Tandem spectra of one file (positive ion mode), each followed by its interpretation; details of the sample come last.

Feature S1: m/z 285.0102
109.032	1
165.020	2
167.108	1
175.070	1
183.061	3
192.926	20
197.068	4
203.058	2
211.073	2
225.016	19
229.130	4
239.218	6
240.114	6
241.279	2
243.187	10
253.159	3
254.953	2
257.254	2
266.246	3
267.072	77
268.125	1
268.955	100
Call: Reads as inorganic or metal-containing ion. A better scan would help confirm this. tR 48.4 min.

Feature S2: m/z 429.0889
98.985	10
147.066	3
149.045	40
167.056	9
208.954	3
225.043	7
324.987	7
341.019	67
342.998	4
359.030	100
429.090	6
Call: Reads as siloxane background ion. tR 48.6 min.

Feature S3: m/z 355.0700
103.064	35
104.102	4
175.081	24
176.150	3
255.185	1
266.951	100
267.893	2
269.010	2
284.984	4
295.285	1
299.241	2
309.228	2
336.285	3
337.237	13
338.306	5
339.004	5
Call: Reads as siloxane background ion. A better scan would help confirm this. tR 48.7 min.

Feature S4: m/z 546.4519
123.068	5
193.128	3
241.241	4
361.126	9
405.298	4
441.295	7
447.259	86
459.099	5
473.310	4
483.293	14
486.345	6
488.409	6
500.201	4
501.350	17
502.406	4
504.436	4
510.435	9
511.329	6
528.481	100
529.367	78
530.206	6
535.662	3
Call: Ion formula C34H60NO4+; adduct and structure open. A better scan would help confirm this. Some main peaks are unassigned, so the spectrum may be mixed. tR 48.9 min.

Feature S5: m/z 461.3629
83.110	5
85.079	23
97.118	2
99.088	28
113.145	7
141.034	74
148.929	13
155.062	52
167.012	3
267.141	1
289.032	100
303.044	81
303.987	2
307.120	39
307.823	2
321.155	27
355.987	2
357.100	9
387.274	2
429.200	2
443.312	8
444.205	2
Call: Ion formula probably C29H49O4+. A better scan would help confirm this. Some main peaks are unassigned, so the spectrum may be mixed. tR 49.0 min.

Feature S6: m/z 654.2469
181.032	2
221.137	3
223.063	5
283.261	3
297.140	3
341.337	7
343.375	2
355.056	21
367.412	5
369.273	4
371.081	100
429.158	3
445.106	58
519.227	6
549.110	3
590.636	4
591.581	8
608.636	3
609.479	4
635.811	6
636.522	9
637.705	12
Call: No formula scored well. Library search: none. tR 49.2 min.

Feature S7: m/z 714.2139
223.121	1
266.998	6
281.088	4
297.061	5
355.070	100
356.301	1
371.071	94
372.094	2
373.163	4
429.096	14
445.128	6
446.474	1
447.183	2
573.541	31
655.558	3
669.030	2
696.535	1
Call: Reads as siloxane background ion. tR 49.2 min.

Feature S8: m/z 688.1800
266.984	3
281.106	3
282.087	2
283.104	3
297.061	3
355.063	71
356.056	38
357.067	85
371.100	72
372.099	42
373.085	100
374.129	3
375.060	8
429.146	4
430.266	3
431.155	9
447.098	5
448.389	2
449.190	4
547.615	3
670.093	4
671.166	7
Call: Reads as siloxane background ion. A better scan would help confirm this. tR 49.2 min.

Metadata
Organism: Mus musculus
Acquired on: LTQ Orbitrap Velos
Treatment: mock infection (PBS)
Material: lung
Method: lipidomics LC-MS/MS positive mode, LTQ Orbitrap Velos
Time: 2 days
Title: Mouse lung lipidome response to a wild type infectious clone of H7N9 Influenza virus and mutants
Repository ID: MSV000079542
